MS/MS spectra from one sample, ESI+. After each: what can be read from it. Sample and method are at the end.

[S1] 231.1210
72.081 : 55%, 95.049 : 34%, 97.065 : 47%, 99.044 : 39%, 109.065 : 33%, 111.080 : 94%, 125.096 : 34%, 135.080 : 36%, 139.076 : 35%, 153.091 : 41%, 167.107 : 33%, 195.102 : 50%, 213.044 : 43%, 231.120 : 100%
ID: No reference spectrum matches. No formula scored well. By mass alone: 72.081 C4H10N+. It comes off at 1.4 min.

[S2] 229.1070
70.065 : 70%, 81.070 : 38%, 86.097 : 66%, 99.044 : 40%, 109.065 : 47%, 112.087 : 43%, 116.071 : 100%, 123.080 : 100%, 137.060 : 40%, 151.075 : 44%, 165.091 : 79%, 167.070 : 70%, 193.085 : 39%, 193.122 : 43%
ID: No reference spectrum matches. No formula scored well. Precursor loses 2 H2O to 193.085, CH2O2 + H2O to 165.091. By mass alone: 86.097 C5H12N+, 81.070 C6H9+, 70.065 C4H8N+. It comes off at 1.4 min.

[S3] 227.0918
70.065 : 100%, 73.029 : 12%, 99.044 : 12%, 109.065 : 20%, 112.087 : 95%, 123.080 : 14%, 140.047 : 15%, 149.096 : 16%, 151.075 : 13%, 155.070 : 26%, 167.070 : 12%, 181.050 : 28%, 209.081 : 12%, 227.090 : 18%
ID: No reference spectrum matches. Ranked ion formulas (unconfirmed): C12H11N4O+, score 0.11. Precursor loses H2O to 209.081, C2H6O to 181.050, C2H4O2 to 167.070. By mass alone: 73.029 C3H5O2+, 70.065 C4H8N+. It comes off at 1.4 min.

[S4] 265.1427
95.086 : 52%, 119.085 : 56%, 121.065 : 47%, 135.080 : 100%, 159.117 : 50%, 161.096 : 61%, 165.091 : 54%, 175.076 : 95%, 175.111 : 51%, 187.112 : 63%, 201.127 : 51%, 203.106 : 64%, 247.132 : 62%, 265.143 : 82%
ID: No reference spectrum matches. No formula scored well. Precursor loses H2O to 247.132, CH2O2 + H2O to 201.127, C6H10O4 to 119.085. By mass alone: 159.117 C12H15+, 119.085 C9H11+, 95.086 C7H11+. It comes off at 1.4 min.

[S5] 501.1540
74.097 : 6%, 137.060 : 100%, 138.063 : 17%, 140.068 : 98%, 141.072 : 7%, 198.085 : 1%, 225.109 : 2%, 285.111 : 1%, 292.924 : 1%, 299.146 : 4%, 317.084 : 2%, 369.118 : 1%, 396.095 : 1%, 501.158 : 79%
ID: Tentatively Kelampayoside A, COc1cc(OC2OC(COC3OCC(O)(CO)C3O)C(O)C(O)C2O)cc(OC)c1OC or a related isomer (C20H30O13, [M+Na]+). It comes off at 1.4 min.

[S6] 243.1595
95.049 : 100% (C6H7O+), 97.065 : 25% (C6H9O+), 99.044 : 64% (C5H7O2+), 101.060 : 27% (C5H9O2+), 102.091 : 39%, 107.086 : 38% (C8H11+), 109.065 : 61% (C7H9O+), 123.080 : 41%, 149.096 : 63%, 153.091 : 42% (C9H13O2+ loss of C4H10O2), 155.070 : 40% (C8H11O3+ loss of C5H12O), 207.101 : 26%, 207.138 : 56% (C13H19O2+ loss of 2 H2O), 215.059 : 32%
ID: C13H23O4+; most likely C13H22O4 as [M+H]+. No structure assigned. Estimated probability 0.89. It comes off at 1.5 min.

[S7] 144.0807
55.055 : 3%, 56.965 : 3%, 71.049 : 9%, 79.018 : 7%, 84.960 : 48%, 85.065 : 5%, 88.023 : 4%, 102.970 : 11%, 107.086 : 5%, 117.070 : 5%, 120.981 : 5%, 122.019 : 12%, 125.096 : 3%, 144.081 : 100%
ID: Ion formula probably C10H10N+. A better scan would help confirm this. It comes off at 1.5 min.

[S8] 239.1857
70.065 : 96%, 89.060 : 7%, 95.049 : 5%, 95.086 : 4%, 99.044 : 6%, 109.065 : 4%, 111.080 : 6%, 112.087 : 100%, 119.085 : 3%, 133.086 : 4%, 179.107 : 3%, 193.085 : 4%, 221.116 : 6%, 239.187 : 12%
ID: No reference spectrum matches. Ranked ion formulas (unconfirmed): C12H23N4O+, score 0.17. By mass alone: 70.065 C4H8N+. It comes off at 1.5 min.

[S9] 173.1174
56.965 : 39%, 81.070 : 37% (C6H9+ loss of C3H8O3), 95.086 : 50% (C7H11+ loss of C2H6O3), 97.065 : 91% (C6H9O+ loss of C3H8O2), 99.044 : 45% (C5H7O2+ loss of C4H10O), 109.065 : 49% (C7H9O+ loss of C2H8O2), 122.019 : 36%, 127.075 : 36% (C7H11O2+ loss of C2H6O), 137.060 : 67%, 138.026 : 65%, 138.043 : 28%, 150.014 : 60%, 155.107 : 100% (C9H15O2+ loss of H2O), 156.101 : 28%
ID: C9H17O3+; most likely C9H16O3 as [M+H]+. No structure assigned. Estimated probability 0.84. It comes off at 1.5 min.

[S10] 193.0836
56.965 : 23%, 105.070 : 34% (C8H9+ loss of CH5NaO3), 119.086 : 25% (C9H11+ loss of H3NaO3), 129.039 : 18%, 133.065 : 58% (C9H9O+ loss of H5NaO2), 133.101 : 32%, 135.080 : 23%, 138.026 : 44%, 138.043 : 19%, 147.080 : 36%, 147.117 : 21%, 161.060 : 24%, 175.075 : 24%, 193.084 : 100% (precursor)
ID: Ion formula probably C9H14NaO3+. The call may need more than this one scan. Estimated probability 0.68. It comes off at 1.5 min.

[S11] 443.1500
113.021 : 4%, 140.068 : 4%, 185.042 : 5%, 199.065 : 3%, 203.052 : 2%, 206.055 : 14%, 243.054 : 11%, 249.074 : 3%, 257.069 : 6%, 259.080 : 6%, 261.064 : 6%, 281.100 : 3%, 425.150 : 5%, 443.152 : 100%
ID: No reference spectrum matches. No formula scored well. It comes off at 1.5 min.

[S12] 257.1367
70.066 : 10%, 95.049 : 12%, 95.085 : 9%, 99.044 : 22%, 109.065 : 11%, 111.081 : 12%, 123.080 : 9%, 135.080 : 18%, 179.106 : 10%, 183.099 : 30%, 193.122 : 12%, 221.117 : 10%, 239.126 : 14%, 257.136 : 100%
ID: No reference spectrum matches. No formula scored well. Precursor loses H2O to 239.126, CH2O2 + H2O to 193.122. By mass alone: 95.085 C7H11+, 70.066 C4H8N+. It comes off at 1.6 min.

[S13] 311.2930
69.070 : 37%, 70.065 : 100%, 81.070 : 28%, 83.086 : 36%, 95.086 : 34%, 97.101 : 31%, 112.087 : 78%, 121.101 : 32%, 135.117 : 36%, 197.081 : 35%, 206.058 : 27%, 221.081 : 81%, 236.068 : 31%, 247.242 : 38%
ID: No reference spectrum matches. No formula scored well. By mass alone: 97.101 C7H13+, 95.086 C7H11+, 83.086 C6H11+, 81.070 C6H9+, 70.065 C4H8N+, 69.070 C5H9+. It comes off at 1.7 min.

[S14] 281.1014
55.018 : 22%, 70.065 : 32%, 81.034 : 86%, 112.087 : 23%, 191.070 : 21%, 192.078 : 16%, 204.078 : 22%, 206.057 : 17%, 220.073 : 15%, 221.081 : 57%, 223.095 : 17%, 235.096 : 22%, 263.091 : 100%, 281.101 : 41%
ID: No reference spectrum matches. No formula scored well. Precursor loses H2O to 263.091, CH2O2 to 235.096, C2H4O2 to 221.081. By mass alone: 70.065 C4H8N+, 55.018 C3H3O+. It comes off at 1.7 min.

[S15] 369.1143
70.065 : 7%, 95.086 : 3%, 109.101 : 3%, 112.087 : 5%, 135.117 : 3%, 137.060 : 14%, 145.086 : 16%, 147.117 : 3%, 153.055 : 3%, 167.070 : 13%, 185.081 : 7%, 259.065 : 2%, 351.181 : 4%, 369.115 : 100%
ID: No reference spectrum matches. Ranked ion formulas (unconfirmed): C12H21N2O11+, score 0.22. By mass alone: 147.117 C11H15+, 109.101 C8H13+, 95.086 C7H11+, 70.065 C4H8N+. It comes off at 1.7 min.

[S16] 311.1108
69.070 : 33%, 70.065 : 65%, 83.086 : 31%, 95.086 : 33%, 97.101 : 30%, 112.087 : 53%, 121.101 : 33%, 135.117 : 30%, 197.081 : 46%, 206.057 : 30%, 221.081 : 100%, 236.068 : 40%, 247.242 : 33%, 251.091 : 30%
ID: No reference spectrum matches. No formula scored well. Precursor loses C2H4O2 to 251.091. By mass alone: 97.101 C7H13+, 95.086 C7H11+, 83.086 C6H11+, 70.065 C4H8N+, 69.070 C5H9+. It comes off at 1.7 min.

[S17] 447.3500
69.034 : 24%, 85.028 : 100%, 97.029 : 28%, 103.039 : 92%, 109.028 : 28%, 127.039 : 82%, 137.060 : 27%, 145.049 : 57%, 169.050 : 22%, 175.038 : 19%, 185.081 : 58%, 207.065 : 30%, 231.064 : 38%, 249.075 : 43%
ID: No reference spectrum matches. Ranked ion formulas (unconfirmed): C25H51O4S+, score 0.20. By mass alone: 103.039 C4H7O3+, 85.028 C4H5O2+, 69.034 C4H5O+. It comes off at 1.8 min.

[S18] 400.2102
60.081 : 4% (C3H10N+), 86.097 : 16% (C5H12N+), 97.101 : 2%, 104.107 : 100% (C5H14NO+), 105.110 : 2%, 125.000 : 5% (C2H6O4P+), 125.096 : 1%, 167.070 : 7% (C9H11O3+), 168.074 : 5%, 184.073 : 94% (C5H15NO4P+), 185.078 : 2%, 217.144 : 5% (C11H21O4+), 382.199 : 7% (C16H33NO7P+ loss of H2O), 400.209 : 26% (precursor)
ID: Tentatively the lipid LPC 8:0;O (C16H34NO8P, [M+H]+). Estimated probability 0.62. It comes off at 1.8 min.

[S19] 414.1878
60.081 : 4%, 70.066 : 1%, 83.086 : 2%, 86.097 : 16% (C5H12N+), 104.107 : 94% (C5H14NO+), 105.110 : 2%, 111.080 : 1%, 125.000 : 6% (C2H6O4P+), 175.097 : 2%, 184.073 : 100% (C5H15NO4P+), 185.077 : 2%, 231.123 : 3%, 396.177 : 5% (C16H31NO8P+ loss of H2O), 414.188 : 20% (precursor)
ID: Tentatively the lipid LPC 8:1;O2 (C16H32NO9P, [M+H]+). Estimated probability 0.68. It comes off at 1.8 min.

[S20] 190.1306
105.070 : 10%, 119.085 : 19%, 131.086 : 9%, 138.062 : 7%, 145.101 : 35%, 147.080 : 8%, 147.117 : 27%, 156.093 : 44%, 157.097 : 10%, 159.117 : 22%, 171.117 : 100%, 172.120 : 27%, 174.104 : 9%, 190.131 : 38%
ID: The ion is C13H17O+. The selected precursor is its M+1 isotope peak. Estimated probability 0.97. It comes off at 1.9 min.

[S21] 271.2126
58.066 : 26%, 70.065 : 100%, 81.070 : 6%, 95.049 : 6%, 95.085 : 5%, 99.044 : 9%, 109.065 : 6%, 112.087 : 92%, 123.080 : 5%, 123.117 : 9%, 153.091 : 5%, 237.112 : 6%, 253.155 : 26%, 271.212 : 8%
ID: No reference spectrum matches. Ranked ion formulas (unconfirmed): C13H27N4O2+, score 0.17. By mass alone: 123.117 C9H15+, 70.065 C4H8N+, 58.066 C3H8N+. It comes off at 1.9 min.

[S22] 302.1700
72.081 : 16% (C4H10N+), 86.060 : 18% (C4H8NO+), 86.097 : 59% (C5H12N+), 95.049 : 26% (C6H7O+), 99.044 : 21% (C5H7O2+), 114.055 : 31% (C5H8NO2+), 132.102 : 42% (C6H14NO2+), 137.060 : 25% (C8H9O2+), 143.118 : 100% (C7H15N2O+), 151.039 : 21% (C8H7O3+), 171.113 : 16% (C8H15N2O2+), 189.123 : 64% (C8H17N2O3+), 249.112 : 16%, 267.123 : 32%
ID: C13H24N3O5+; most likely C13H23N3O5 as [M+H]+. No structure assigned. Estimated probability 0.72. It comes off at 1.9 min.

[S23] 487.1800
85.029 : 52% (C4H5O2+), 103.039 : 38% (C4H7O3+), 109.029 : 31% (C6H5O2+), 127.039 : 92% (C6H7O3+), 145.049 : 53% (C6H9O4+), 153.091 : 81% (C9H13O2+), 181.086 : 79% (C10H13O3+), 209.081 : 100% (C11H13O4+), 223.097 : 36% (C12H15O4+), 245.138 : 30% (C12H21O5+), 247.097 : 35% (C14H15O4+), 261.111 : 36% (C15H17O4+), 265.108 : 46% (C14H17O5+), 289.107 : 42% (C16H17O5+)
ID: Ion formula probably C22H31O12+. A better scan would help confirm this. Estimated probability 0.90. It comes off at 2.0 min.

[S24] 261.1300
79.054 : 10% (C6H7+), 81.070 : 20% (C6H9+), 95.086 : 37% (C7H11+), 105.070 : 13% (C8H9+), 123.080 : 100%, 141.091 : 23% (C8H13O2+), 151.075 : 42% (C9H11O2+), 159.102 : 8% (C8H15O3+), 169.086 : 15% (C9H13O3+ loss of CH9NaO3), 187.097 : 21% (C9H15O4+ loss of CH7NaO2), 207.102 : 7%, 225.112 : 7%, 243.123 : 38%, 261.133 : 7% (precursor)
ID: Likely pentaethylene glycol, OCCOCCOCCOCCOCCO (C10H22O6, [M+Na]+). This ion alone may not settle the call. Estimated probability 0.74. It comes off at 2.0 min.

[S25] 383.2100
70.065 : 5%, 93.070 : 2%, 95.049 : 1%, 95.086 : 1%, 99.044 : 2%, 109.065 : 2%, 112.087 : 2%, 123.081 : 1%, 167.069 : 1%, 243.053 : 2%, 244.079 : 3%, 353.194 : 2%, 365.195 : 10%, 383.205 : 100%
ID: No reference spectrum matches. No formula scored well. By mass alone: 95.086 C7H11+, 93.070 C7H9+, 70.065 C4H8N+. It comes off at 2.0 min.

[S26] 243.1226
81.070 : 19% (C6H9+), 95.049 : 37% (C6H7O+), 95.085 : 27% (C7H11+), 99.044 : 21% (C5H7O2+), 105.070 : 16% (C8H9+), 109.065 : 17% (C7H9O+), 123.080 : 100%, 125.096 : 16%, 141.091 : 19% (C8H13O2+), 149.096 : 29%, 151.075 : 29% (C9H11O2+ loss of C3H8O3), 153.091 : 19% (C9H13O2+ loss of C3H6O3), 207.138 : 33%, 243.123 : 16% (precursor)
ID: C12H19O5+; most likely C12H18O5 as [M+H]+. No structure assigned. Estimated probability 0.87. It comes off at 2.0 min.

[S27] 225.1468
95.049 : 38% (C6H7O+), 95.086 : 31% (C7H11+), 99.044 : 81% (C5H7O2+), 107.086 : 45% (C8H11+), 109.065 : 37% (C7H9O+), 119.086 : 57% (C9H11+), 121.101 : 70%, 123.080 : 100%, 125.096 : 32%, 139.075 : 42% (C8H11O2+ loss of C5H10O), 149.096 : 74%, 161.133 : 44% (C12H17+ loss of CH2O2 + H2O), 165.127 : 31% (C11H17O+ loss of C2H4O2), 207.153 : 94%
ID: C13H21O3+; most likely C13H20O3 as [M+H]+. No structure assigned. Estimated probability 0.89. It comes off at 2.0 min.

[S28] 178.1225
58.066 : 19% (C3H8N+), 91.054 : 15% (C7H7+ loss of C4H9NO), 93.070 : 3% (C7H9+ loss of C4H7NO), 105.070 : 4% (C8H9+ loss of C3H7NO), 119.049 : 50% (C8H7O+ loss of C3H9N), 119.085 : 5% (C9H11+ loss of C2H5NO), 131.086 : 3% (C10H11+ loss of CH5NO), 133.101 : 8%, 137.060 : 5%, 147.044 : 3%, 149.096 : 3%, 160.076 : 12%, 161.096 : 3% (C11H13O+ loss of NH3), 178.123 : 100% (precursor)
ID: C11H16NO+; most likely C11H16NO as [M]+. No structure assigned. Estimated probability 0.74. It comes off at 2.1 min.
Ranked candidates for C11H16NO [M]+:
  (2-formylphenyl)methyl-trimethylazanium, C[N+](C)(C)Cc1ccccc1C=O, p=0.19
  (3-formylphenyl)methyl-trimethylazanium, C[N+](C)(C)Cc1cccc(C=O)c1, p=0.05
  trimethyl(phenacyl)azanium, C[N+](C)(C)CC(=O)c1ccccc1, p=0.03
  not listed, p=0.73

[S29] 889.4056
111.044 : 7% (C6H7O2+), 155.107 : 3%, 159.117 : 2%, 175.075 : 4% (C11H11O2+), 187.112 : 4%, 193.086 : 10% (C11H13O3+), 199.112 : 5% (C14H15O+), 211.111 : 3%, 217.122 : 5% (C14H17O2+), 229.122 : 4%, 235.133 : 3%, 247.133 : 19% (C15H19O3+), 265.143 : 100% (C15H21O4+), 266.147 : 6%
ID: Tentatively dihydrophaseic acid 4-O-glucoside, CC(C=CC1(O)C2(C)COC1(C)CC(OC1OC(CO)C(O)C(O)C1O)C2)=CC(=O)O or a related isomer (C21H32O10, [2M+H]+). This ion alone may not settle the call. Estimated probability 0.62. It comes off at 2.1 min.

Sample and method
Source: Homo sapiens
MS platform: Q Exactive
This injection: material: feces; clinical group: healthy; method: C18 positive ESI, Q Exactive; extract: ethanol-water (9:1)
Study: Amerindians UrbanizationGradient
Keywords: feces, urine, skin, urban
